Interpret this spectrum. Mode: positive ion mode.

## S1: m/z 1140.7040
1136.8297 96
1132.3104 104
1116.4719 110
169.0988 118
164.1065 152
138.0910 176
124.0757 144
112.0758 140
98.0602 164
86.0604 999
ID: Small ions: 124.0757 C7H10NO+, 112.0758 C6H10NO+, 98.0602 C5H8NO+, 86.0604 C4H8NO+. No formula scored well. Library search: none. Retention 0.5 min.

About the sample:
Sample origin: Homo sapiens
Instrument: Q-Exactive HF
Sample metadata: time: before training; treatment: before mindfulness training (control)
Title: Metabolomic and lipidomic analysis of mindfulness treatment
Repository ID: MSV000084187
